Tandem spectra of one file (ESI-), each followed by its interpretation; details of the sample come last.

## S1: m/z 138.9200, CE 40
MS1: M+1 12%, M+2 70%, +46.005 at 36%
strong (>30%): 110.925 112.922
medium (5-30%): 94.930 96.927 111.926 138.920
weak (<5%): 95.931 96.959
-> Reads as inorganic or metal-containing ion. It comes off at 5.8 min.

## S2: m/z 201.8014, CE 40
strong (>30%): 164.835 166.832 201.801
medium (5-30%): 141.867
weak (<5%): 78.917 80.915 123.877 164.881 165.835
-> Reads as inorganic or metal-containing ion. It comes off at 5.8 min.

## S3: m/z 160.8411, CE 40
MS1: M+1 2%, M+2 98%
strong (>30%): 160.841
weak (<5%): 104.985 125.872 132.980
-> Reads as inorganic or metal-containing ion. This scan alone may not settle the call. It comes off at 5.8 min.

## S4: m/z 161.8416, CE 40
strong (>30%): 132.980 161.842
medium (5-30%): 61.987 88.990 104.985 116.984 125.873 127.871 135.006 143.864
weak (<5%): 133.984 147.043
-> Reads as inorganic or metal-containing ion. It comes off at 5.8 min.

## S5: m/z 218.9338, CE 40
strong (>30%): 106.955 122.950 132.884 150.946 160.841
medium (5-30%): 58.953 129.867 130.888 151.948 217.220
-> Reads as inorganic or metal-containing ion. It comes off at 5.8 min.

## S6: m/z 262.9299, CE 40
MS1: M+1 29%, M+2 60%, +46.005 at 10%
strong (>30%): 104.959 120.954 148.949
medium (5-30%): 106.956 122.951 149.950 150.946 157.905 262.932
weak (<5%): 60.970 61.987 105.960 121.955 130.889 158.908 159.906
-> Reads as inorganic or metal-containing ion. It comes off at 5.8 min.

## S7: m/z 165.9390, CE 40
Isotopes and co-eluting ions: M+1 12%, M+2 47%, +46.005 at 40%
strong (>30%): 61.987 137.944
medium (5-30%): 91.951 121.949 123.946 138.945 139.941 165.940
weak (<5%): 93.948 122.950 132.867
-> Reads as inorganic or metal-containing ion. It comes off at 5.8 min.

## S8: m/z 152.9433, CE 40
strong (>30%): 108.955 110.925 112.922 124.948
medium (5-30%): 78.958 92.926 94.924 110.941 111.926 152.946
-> Reads as inorganic or metal-containing ion. It comes off at 5.8 min.

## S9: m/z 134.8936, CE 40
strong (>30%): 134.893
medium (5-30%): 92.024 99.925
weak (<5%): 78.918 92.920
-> Reads as inorganic or metal-containing ion. The spectrum may be mixed. It comes off at 5.8 min.

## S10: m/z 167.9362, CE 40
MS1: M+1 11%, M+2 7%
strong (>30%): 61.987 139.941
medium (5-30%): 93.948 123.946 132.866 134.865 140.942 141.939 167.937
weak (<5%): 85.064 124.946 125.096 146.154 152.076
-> Reads as inorganic or metal-containing ion. It comes off at 5.8 min.

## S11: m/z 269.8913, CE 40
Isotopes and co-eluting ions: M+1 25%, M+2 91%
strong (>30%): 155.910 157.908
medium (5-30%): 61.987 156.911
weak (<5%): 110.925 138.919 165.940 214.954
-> Reads as inorganic or metal-containing ion. It comes off at 5.8 min.

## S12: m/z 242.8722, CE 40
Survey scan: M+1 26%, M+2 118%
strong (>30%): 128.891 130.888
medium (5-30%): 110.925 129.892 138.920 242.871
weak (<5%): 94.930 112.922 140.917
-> Reads as inorganic or metal-containing ion. It comes off at 5.8 min.

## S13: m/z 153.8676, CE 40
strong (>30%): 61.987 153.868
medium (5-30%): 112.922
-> Reads as inorganic or metal-containing ion. This scan alone may not settle the call. It comes off at 5.8 min.

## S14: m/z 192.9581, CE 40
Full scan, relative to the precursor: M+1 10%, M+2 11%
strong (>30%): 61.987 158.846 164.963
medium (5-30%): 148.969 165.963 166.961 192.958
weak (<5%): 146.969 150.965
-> Reads as inorganic or metal-containing ion. It comes off at 5.8 min.

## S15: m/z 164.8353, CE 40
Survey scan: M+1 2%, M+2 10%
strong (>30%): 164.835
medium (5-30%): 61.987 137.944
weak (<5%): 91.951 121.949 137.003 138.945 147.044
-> Reads as inorganic or metal-containing ion. It comes off at 5.8 min.

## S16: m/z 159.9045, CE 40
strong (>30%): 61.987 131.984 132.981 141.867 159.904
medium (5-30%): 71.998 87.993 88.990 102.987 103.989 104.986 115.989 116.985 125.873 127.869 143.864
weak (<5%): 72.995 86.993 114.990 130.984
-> Reads as inorganic or metal-containing ion. The spectrum may be mixed. It comes off at 5.8 min.

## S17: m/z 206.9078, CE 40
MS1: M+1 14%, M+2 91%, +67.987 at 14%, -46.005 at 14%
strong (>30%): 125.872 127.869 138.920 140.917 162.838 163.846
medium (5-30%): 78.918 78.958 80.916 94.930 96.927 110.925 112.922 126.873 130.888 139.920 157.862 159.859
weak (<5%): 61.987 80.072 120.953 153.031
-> Reads as inorganic or metal-containing ion. It comes off at 5.8 min.

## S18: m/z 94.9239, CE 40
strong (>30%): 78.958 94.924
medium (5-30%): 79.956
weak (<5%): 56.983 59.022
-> Reads as inorganic or metal-containing ion. This scan alone may not settle the call. It comes off at 5.8 min.

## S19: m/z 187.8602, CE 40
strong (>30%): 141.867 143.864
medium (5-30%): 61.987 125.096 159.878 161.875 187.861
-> Reads as inorganic or metal-containing ion. It comes off at 5.8 min.

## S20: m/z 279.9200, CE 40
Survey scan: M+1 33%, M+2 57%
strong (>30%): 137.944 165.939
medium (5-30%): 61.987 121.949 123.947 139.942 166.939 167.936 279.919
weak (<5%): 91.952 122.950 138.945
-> Reads as inorganic or metal-containing ion. It comes off at 5.8 min.

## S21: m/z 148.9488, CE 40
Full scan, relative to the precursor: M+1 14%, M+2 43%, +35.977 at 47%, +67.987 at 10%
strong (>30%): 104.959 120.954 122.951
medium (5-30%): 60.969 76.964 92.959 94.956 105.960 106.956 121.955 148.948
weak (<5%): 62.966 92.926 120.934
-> Reads as inorganic or metal-containing ion. It comes off at 5.8 min.

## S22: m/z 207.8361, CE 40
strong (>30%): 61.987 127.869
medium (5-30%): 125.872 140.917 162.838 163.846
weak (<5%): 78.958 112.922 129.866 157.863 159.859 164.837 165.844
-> Reads as inorganic or metal-containing ion. It comes off at 5.8 min.

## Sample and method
Species: Homo sapiens
Mass spectrometer: Thermo Q Exactive HF-X Orbitrap
Material: gastric cancer cells
Strain: SNU-668 Erastin-resistant
Genotype: non-targeting control shRNA
Method: negative ion mode
Run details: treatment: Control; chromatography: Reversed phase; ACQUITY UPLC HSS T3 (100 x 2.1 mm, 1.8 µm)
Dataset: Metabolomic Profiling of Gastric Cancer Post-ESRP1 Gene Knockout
